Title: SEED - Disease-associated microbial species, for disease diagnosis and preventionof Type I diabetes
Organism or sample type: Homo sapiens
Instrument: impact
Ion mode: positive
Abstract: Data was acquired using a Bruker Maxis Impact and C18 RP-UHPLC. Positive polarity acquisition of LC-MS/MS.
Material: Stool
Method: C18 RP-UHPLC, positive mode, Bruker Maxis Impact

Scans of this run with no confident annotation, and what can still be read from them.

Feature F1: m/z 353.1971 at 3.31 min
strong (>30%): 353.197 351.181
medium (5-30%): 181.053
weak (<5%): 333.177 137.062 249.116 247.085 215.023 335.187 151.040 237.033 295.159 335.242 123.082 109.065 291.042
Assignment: Tentative formulas, best first: C16H33O6S+, score 0.30.

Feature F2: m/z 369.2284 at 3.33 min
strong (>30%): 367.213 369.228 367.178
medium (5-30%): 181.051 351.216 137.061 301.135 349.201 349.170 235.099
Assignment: Fragments: 351.216 C18H32NaO5+, 137.061 C8H9O2+. Tentative composition C18H34NaO6+.

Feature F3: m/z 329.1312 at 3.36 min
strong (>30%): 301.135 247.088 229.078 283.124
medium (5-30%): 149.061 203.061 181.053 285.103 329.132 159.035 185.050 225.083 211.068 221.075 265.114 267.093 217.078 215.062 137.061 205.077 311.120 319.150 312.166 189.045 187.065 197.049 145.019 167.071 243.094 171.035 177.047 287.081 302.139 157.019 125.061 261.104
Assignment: Tentative formulas, best first: C18H21N2O2S+, score 0.50; C18H18FN2O3+, score 0.37; C19H22O3P+, score 0.12. Top candidate: [M+H]+ of C18H20N2O2S. Assuming C18H21N2O2S+: peaks explained: 301.135 C17H21N2OS+, 283.124 C17H19N2S+, 149.061 C9H9O2+. Losses from the precursor: CO to 301.135, CH2O2 to 283.124.

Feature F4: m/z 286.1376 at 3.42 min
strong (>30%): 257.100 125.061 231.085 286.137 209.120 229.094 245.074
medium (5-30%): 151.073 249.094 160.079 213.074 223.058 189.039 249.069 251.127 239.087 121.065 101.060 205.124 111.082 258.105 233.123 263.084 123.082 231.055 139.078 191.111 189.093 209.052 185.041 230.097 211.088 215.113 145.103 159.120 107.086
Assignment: No confident match or formula.

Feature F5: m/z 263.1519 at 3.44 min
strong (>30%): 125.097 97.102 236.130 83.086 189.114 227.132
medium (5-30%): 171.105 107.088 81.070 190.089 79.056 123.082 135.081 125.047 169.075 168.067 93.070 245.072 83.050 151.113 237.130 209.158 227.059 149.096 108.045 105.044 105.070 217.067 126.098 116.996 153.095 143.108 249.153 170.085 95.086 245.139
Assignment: Tentative composition C12H23O6+. A better scan would help confirm this. Confidence 0.83.

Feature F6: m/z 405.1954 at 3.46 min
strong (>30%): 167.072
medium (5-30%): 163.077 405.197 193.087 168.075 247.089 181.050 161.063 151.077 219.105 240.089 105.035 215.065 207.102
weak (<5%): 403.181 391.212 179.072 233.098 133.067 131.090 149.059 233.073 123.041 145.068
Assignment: Tentative composition C22H29O7+. This ion alone may not settle the call. Much of the strong signal is not assigned to this ion.

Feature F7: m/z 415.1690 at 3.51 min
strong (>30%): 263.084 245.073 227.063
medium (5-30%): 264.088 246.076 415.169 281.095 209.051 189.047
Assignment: Tentative formulas, best first: C22H27N2O4S+, score 0.47.

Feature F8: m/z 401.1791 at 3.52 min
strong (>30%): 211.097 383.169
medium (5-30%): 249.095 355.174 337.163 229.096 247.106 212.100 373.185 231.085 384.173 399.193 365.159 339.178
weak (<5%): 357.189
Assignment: Tentative composition C17H30NaO9+. A better scan would help confirm this. Confidence 0.69.

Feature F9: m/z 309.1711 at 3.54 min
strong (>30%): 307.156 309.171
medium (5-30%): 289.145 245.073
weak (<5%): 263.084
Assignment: Tentative formulas, best first: C17H25O5+, score 0.74; C18H21N4O+, score 0.18. Top candidate: [M+H]+ of C17H24O5.

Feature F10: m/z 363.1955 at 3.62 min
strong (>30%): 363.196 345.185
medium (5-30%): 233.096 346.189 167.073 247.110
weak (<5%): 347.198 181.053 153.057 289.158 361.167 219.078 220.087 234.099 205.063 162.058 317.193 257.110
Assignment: Tentative formulas, best first: C16H31N2O5S+, score 0.42. Losses from the precursor: H2O to 345.185.

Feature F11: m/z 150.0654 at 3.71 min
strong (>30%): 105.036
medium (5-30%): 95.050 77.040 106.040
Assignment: Tentative composition C7H8N3O+. A better scan would help confirm this. Much of the strong signal is not assigned to this ion.

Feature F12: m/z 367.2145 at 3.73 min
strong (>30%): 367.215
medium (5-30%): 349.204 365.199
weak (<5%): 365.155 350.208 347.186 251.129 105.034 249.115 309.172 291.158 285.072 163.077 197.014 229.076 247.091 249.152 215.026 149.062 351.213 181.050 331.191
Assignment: Tentative formulas, best first: C20H31O6+, score 0.76; C21H27N4O2+, score 0.22. Top candidate: [M+H]+ of C20H30O6. Assuming C20H31O6+: assigned ions: 349.204 C20H29O5+, 251.129 C14H19O4+, 105.034 C7H5O+. Losses from the precursor: H2O to 349.204.

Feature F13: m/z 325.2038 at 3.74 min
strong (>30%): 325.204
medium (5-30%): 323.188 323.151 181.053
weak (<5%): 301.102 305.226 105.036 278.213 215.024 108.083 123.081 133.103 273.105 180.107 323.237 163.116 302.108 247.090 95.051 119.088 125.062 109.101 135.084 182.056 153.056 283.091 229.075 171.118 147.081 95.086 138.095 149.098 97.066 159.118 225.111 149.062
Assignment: Low-mass fragments fit 97.066 C6H9O+, 95.086 C7H11+, 95.051 C6H7O+.

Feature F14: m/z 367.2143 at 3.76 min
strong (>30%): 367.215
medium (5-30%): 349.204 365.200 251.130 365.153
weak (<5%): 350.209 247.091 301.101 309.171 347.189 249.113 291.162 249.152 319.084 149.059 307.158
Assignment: Tentative formulas, best first: C20H31O6+, score 0.48; C21H27N4O2+, score 0.37; C17H35O6S+, score 0.09. Losses from the precursor: H2O to 349.204.

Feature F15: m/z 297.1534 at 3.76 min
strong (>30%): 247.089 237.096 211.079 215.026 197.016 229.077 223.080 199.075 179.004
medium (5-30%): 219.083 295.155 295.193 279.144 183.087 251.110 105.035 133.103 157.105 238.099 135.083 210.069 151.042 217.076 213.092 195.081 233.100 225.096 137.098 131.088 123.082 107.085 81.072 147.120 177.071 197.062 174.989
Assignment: Losses from the precursor: H2O to 279.144, C2H6O to 251.110. Low-mass fragments fit 137.098 C9H13O+, 123.082 C8H11O+.

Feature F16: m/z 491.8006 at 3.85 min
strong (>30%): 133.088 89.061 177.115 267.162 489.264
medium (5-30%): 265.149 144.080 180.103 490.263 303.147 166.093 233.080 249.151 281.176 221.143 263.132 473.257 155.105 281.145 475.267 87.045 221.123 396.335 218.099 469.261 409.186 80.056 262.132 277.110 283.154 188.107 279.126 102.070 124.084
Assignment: Low-mass fragments fit 89.061 C4H9O2+, 87.045 C4H7O2+.
